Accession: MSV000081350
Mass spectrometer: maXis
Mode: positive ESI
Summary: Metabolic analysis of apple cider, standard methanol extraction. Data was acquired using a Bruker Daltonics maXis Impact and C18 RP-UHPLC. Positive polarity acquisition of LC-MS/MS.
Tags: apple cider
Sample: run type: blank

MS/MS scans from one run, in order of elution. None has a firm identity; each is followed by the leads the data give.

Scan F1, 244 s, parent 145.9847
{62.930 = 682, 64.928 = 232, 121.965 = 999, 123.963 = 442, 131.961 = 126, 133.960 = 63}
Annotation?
Likely inorganic or metal-containing ion.

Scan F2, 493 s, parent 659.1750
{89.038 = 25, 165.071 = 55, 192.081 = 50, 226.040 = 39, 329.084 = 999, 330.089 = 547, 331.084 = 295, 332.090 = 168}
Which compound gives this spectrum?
Best ion formula, uncertain: C42H29Cl2N4+.
Peak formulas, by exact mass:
- 192.081: C14H10N+
- 331.084: C20H14ClN3+•

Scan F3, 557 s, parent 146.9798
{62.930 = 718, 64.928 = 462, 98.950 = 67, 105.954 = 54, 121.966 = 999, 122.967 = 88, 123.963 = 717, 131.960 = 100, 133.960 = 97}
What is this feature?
Likely inorganic or metal-containing ion.

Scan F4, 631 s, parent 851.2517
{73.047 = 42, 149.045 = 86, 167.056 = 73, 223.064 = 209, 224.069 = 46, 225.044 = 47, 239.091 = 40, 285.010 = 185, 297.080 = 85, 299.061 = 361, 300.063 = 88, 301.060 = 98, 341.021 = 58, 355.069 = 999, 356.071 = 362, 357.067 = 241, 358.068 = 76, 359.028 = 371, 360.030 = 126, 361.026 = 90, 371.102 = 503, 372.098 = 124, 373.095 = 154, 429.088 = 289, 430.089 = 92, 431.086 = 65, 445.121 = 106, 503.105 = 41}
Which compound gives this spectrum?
Likely siloxane background ion.

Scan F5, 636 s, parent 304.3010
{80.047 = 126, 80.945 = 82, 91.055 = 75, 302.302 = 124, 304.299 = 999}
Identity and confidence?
Best ion formula, uncertain: C21H38N+.

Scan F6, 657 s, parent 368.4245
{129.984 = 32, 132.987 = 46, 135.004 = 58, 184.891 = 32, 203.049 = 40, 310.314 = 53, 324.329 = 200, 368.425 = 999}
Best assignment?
Best ion formula, uncertain: C25H54N+.

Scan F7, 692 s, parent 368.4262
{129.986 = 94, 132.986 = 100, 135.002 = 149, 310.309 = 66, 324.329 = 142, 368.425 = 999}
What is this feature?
Best ion formula, uncertain: C25H54N+.

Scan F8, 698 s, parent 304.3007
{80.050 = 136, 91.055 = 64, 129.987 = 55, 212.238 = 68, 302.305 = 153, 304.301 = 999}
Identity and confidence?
The ion is C21H38N+.
Peak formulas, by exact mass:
- 80.050: C5H6N+
- 91.055: C7H7+
- 212.238: C14H30N+ (loss of C7H8)
- 304.301: precursor
